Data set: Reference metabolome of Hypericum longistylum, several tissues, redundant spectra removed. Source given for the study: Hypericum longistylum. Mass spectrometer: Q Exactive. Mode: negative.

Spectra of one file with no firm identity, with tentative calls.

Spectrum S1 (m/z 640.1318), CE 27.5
m/z=125.0246, I=999 C6H5O3-; m/z=407.0772, I=669 C22H15O8-; m/z=289.0719, I=610 C15H13O6-; m/z=425.0880, I=589 C22H17O9-; m/z=161.0246, I=267 C9H5O3-; m/z=577.1359, I=260; m/z=137.0245, I=239 C7H5O3-; m/z=191.0563, I=222 C7H11O6-; m/z=109.0297, I=205 C6H5O2-; m/z=61.9883, I=186; m/z=451.1033, I=173 C24H19O9-; m/z=423.1090, I=151 C23H19O8-; m/z=151.0402, I=144 C8H7O3-; m/z=245.0817, I=144 C14H13O4-; m/z=175.0403, I=142 C10H7O3-; m/z=123.0453, I=130 C7H7O2-; m/z=287.0558, I=129 C15H11O6-; m/z=449.0880, I=120 C24H17O9-; m/z=57.0345, I=113 C3H5O-; m/z=255.0300, I=112; m/z=203.0717, I=103 C12H11O3-; m/z=205.0504, I=93 C11H9O4-
Interpretation: Best ion formula, uncertain: C30H26NO15-.

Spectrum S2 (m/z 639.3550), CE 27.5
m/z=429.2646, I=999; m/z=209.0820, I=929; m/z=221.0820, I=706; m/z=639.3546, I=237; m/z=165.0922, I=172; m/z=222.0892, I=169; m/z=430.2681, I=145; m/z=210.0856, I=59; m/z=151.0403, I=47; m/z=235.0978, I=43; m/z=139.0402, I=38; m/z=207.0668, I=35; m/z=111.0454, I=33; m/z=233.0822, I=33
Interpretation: Ranked ion formulas (unconfirmed): C38H47N4O5- (94% of fragment height).

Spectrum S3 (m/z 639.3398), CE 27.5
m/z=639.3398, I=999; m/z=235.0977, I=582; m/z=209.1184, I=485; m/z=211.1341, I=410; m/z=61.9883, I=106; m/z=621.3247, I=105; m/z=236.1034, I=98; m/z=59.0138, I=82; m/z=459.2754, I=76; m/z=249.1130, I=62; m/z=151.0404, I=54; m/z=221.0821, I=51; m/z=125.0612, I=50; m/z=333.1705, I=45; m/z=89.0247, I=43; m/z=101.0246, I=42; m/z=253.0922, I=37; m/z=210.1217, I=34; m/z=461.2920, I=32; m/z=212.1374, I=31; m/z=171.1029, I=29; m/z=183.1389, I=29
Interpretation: Small ions: 125.0612 C7H9O2-, 101.0246 C4H5O3-, 89.0247 C3H5O3-, 59.0138 C2H3O2-. Ranked ion formulas (unconfirmed): C34H47N4O8- (92% of fragment height).

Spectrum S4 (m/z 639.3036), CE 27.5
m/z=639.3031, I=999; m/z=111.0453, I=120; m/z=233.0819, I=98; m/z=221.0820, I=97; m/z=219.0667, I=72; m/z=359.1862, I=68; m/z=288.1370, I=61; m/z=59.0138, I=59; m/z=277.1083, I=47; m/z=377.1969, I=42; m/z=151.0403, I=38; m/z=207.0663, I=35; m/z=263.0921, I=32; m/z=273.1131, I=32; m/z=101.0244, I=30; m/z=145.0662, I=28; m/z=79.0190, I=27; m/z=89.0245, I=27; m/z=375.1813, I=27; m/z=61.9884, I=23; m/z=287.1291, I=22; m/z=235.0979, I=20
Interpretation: Small ions: 111.0453 C6H7O2-, 101.0244 C4H5O3-, 89.0245 C3H5O3-, 79.0190 C5H3O-, 59.0138 C2H3O2-. Ranked ion formulas (unconfirmed): C32H47O13- (96% of fragment height).

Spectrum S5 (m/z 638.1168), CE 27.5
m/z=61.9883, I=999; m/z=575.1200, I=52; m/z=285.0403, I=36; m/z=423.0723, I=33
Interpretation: Ranked ion formulas (unconfirmed): C30H24NO15- (96% of fragment height).

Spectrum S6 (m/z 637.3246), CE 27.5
m/z=619.3135, I=999 C33H47O11- loss of H2O; m/z=637.3242, I=351 C33H49O12- (precursor); m/z=620.3172, I=209; m/z=59.0138, I=139 C2H3O2-; m/z=71.0138, I=136 C3H3O2-; m/z=401.2334, I=136 C24H33O5-; m/z=231.1392, I=130 C15H19O2-; m/z=383.2229, I=128 C24H31O4-; m/z=209.1184, I=120 C12H17O3-; m/z=125.0974, I=99 C8H13O-; m/z=101.0246, I=83 C4H5O3-; m/z=213.1288, I=60 C15H17O-; m/z=89.0246, I=56 C3H5O3-; m/z=113.0247, I=45 C5H5O3-; m/z=187.1494, I=43 C14H19-; m/z=125.0610, I=42 C7H9O2-; m/z=61.9883, I=41; m/z=85.0296, I=41 C4H5O2-; m/z=87.0088, I=38; m/z=185.1185, I=37; m/z=419.2445, I=34
Interpretation: Best ion formula, uncertain: C33H49O12-.

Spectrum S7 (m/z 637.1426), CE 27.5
m/z=167.0352, I=999 C8H7O4-; m/z=191.0563, I=546 C7H11O6-; m/z=123.0454, I=214 C7H7O2-; m/z=71.0139, I=119 C3H3O2-; m/z=353.0879, I=119 C16H17O9-; m/z=283.0458, I=107 C12H11O8-; m/z=115.0039, I=76 C4H3O4-; m/z=152.0119, I=58; m/z=168.0387, I=55; m/z=91.0190, I=39; m/z=108.0219, I=37; m/z=85.0295, I=31
Interpretation: Ion C28H29O17-, likely [M-H]- of C28H30O17; structure open.

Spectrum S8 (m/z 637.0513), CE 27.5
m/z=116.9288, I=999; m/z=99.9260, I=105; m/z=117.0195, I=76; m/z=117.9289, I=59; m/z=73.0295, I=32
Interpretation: Reads as inorganic or metal-containing ion.

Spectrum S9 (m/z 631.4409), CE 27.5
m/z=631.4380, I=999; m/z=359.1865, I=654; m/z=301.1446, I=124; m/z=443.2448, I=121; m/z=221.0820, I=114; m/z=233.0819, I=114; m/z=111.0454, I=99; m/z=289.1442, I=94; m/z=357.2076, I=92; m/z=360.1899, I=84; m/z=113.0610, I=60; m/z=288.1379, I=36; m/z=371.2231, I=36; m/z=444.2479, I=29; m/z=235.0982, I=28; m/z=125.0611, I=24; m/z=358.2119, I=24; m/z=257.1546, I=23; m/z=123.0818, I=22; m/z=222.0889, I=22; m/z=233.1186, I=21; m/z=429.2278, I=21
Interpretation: Small ions: 113.0610 C6H9O2-, 111.0454 C6H7O2-.

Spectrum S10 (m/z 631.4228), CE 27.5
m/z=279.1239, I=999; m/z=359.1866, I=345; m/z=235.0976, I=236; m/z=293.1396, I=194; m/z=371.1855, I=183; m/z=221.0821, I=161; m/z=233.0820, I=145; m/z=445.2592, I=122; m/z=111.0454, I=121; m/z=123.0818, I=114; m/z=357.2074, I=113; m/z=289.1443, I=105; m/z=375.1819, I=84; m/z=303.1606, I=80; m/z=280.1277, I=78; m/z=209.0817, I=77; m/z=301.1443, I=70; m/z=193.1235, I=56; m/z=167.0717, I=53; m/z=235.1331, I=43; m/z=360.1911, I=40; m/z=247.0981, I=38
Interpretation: Ranked ion formulas (unconfirmed): C37H59O8- (93% of fragment height); C38H55N4O4- (92% of fragment height). If right, neutral C37H60O8, [M-H]-. If C37H59O8-: fragment formulas: 445.2592 C26H37O6-, 375.1819 C21H27O6-, 371.1855 C22H27O5-, 359.1866 C21H27O5-, 357.2074 C22H29O4-, 303.1606 C18H23O4-, 301.1443 C18H21O4-, 293.1396 C16H21O5-, 289.1443 C17H21O4-, 279.1239 C15H19O5-, 235.0976 C13H15O4-, 233.0820 C13H13O4-, 221.0821 C12H13O4-, 209.0817 C11H13O4-, 193.1235 C12H17O2-, 167.0717 C9H11O3-, 123.0818 C8H11O-, 111.0454 C6H7O2-.

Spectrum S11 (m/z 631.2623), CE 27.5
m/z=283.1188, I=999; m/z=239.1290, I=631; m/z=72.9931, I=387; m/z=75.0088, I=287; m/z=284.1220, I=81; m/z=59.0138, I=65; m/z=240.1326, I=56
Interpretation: Small ions: 75.0088 C2H3O3-, 72.9931 C2HO3-, 59.0138 C2H3O2-. Ranked ion formulas (unconfirmed): C29H43O15- (93% of fragment height).

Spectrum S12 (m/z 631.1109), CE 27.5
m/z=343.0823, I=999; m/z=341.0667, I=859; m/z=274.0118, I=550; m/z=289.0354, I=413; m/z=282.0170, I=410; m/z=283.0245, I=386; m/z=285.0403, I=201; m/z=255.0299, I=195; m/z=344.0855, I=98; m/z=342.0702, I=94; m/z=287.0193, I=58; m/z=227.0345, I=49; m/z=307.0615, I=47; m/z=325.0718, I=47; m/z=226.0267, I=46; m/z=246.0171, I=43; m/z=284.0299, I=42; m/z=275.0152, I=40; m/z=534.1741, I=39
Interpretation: Ranked ion formulas (unconfirmed): C32H23O14- (93% of fragment height); C20H27N2O21- (98% of fragment height).

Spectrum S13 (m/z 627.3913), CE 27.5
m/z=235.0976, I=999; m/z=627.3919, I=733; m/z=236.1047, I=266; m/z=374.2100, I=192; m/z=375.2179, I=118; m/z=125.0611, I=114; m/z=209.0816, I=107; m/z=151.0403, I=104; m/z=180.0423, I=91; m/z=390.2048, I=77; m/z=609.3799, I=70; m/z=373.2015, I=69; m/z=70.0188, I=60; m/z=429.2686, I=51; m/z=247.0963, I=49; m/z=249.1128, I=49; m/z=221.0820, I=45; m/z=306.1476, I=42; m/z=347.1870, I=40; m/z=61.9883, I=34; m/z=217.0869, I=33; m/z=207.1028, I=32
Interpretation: Small ions: 125.0611 C7H9O2-. Ranked ion formulas (unconfirmed): C38H51N4O4- (92% of fragment height).

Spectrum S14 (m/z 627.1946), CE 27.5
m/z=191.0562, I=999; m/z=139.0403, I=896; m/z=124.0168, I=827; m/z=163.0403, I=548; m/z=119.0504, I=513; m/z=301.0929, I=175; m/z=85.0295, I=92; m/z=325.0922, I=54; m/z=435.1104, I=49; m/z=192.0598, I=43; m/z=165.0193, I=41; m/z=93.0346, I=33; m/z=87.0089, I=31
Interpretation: Small ions: 139.0403 C7H7O3-, 85.0295 C4H5O2-.

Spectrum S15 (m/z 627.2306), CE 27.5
m/z=195.0664, I=999 C10H11O4-; m/z=165.0559, I=786 C9H9O3-; m/z=59.0138, I=709 C2H3O2-; m/z=150.0325, I=479 C8H6O3-•; m/z=357.1343, I=436 C20H21O6-; m/z=209.0820, I=420 C11H13O4-; m/z=405.1557, I=334 C21H25O8-; m/z=149.0247, I=248 C8H5O3-; m/z=191.0562, I=166 C7H11O6-; m/z=194.0585, I=134 C10H10O4-•; m/z=179.0353, I=99 C9H7O4-; m/z=164.0480, I=68; m/z=342.1117, I=63; m/z=122.0376, I=62; m/z=161.0246, I=60 C9H5O3-; m/z=358.1383, I=55; m/z=180.0428, I=53; m/z=196.0697, I=52; m/z=406.1587, I=43; m/z=176.0481, I=41; m/z=121.0300, I=38; m/z=166.0592, I=38
Interpretation: Tentatively Citrusin B, COc1cc(C(O)C(CO)Oc2c(OC)cc(C=CCO)cc2OC)ccc1OC1OC(CO)C(O)C(O)C1O or a related isomer (C27H36O13, [M+CH3COO]-).
Ranked candidates for C27H36O13 [M+CH3COO]-: 38% Citrusin B, COc1cc(C(O)C(CO)Oc2c(OC)cc(C=CCO)cc2OC)ccc1OC1OC(CO)C(O)C(O)C1O; 62% not listed

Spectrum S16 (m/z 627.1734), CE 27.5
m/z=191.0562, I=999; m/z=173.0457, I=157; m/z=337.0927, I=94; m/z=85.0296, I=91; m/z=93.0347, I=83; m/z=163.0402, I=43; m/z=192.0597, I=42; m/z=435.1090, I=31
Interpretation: Small ions: 93.0347 C6H5O-, 85.0296 C4H5O2-. Ranked ion formulas (unconfirmed): C31H31O14- (93% of fragment height).

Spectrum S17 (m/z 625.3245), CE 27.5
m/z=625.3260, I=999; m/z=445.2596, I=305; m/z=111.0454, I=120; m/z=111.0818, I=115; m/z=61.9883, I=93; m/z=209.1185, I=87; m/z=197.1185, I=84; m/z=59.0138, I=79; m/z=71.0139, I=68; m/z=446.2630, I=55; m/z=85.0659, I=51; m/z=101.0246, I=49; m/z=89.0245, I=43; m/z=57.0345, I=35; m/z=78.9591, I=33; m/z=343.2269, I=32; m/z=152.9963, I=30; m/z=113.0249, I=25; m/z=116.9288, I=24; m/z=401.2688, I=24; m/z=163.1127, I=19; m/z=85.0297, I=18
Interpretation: Small ions: 113.0249 C5H5O3-, 111.0818 C7H11O-, 111.0454 C6H7O2-, 101.0246 C4H5O3-, 89.0245 C3H5O3-, 85.0659 C5H9O-, 85.0297 C4H5O2-, 71.0139 C3H3O2-, 59.0138 C2H3O2-, 57.0345 C3H5O-.

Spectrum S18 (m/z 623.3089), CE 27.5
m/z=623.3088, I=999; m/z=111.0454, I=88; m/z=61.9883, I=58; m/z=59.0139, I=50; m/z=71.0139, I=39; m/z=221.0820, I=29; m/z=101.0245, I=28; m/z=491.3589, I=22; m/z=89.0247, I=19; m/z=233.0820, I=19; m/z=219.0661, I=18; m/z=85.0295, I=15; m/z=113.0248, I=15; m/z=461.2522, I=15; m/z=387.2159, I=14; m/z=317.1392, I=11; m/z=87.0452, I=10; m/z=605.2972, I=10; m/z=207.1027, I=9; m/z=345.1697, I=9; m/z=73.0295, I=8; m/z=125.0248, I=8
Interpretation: Small ions: 125.0248 C6H5O3-, 113.0248 C5H5O3-, 111.0454 C6H7O2-, 101.0245 C4H5O3-, 89.0247 C3H5O3-, 87.0452 C4H7O2-, 85.0295 C4H5O2-, 73.0295 C3H5O2-, 71.0139 C3H3O2-, 59.0139 C2H3O2-. Ranked ion formulas (unconfirmed): C33H43N4O8- (95% of fragment height).

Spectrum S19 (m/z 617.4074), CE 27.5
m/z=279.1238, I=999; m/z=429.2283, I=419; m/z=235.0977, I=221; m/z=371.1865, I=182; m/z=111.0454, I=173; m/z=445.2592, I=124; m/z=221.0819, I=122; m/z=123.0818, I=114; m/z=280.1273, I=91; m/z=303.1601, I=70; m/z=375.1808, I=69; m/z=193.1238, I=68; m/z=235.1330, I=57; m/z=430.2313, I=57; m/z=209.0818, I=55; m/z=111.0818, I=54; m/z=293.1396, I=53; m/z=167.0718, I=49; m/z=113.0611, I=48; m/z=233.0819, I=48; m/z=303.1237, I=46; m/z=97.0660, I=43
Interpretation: Small ions: 123.0818 C8H11O-, 111.0818 C7H11O-, 111.0454 C6H7O2-. Ranked ion formulas (unconfirmed): C36H57O8- (89% of fragment height).

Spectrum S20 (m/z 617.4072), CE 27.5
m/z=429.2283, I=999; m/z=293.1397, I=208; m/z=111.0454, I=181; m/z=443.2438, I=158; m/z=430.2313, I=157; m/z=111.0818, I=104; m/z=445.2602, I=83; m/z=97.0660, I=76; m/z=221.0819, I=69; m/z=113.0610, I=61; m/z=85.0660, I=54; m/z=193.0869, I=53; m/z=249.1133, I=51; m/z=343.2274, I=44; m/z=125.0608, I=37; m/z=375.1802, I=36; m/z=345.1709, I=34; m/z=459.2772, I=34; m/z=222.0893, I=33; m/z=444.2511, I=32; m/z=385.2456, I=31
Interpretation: Ranked ion formulas (unconfirmed): C36H57O8- (93% of fragment height). If right, neutral C36H58O8, [M-H]-. If C36H57O8-: fragment formulas: 445.2602 C26H37O6-, 443.2438 C26H35O6-, 429.2283 C25H33O6-, 343.2274 C22H31O3-, 293.1397 C16H21O5-, 249.1133 C14H17O4-, 221.0819 C12H13O4-, 193.0869 C11H13O3-, 113.0610 C6H9O2-, 111.0818 C7H11O-, 111.0454 C6H7O2-, 97.0660 C6H9O-, 85.0660 C5H9O-.

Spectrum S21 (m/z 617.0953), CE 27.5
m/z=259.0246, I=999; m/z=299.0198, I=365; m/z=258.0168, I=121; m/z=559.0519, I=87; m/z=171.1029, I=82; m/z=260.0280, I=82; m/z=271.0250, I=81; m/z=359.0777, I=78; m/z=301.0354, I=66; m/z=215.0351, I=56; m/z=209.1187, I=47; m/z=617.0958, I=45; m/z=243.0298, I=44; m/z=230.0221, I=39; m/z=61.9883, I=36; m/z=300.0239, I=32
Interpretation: Ranked ion formulas (unconfirmed): C31H21O14- (94% of fragment height); C19H25N2O21- (95% of fragment height). If right, neutral C31H22O14, [M-H]-. If C31H21O14-: peaks explained: 559.0519 C28H15O13-, 301.0354 C15H9O7-, 259.0246 C13H7O6-, 243.0298 C13H7O5-, 215.0351 C12H7O4-.

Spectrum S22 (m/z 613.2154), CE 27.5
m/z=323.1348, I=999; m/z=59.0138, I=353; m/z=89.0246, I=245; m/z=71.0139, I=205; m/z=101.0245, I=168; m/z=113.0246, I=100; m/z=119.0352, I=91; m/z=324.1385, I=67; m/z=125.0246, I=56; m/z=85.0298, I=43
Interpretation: Ranked ion formulas (unconfirmed): C32H32F3N2O7- (100% of fragment height); C28H37O15- (95% of fragment height). If right, neutral C32H33F3N2O7, [M-H]-. If C32H32F3N2O7-: fragments: 125.0246 C6H5O3-, 119.0352 C4H7O4-, 113.0246 C5H5O3-, 101.0245 C4H5O3-, 89.0246 C3H5O3-, 85.0298 C4H5O2-, 71.0139 C3H3O2-, 59.0138 C2H3O2-.
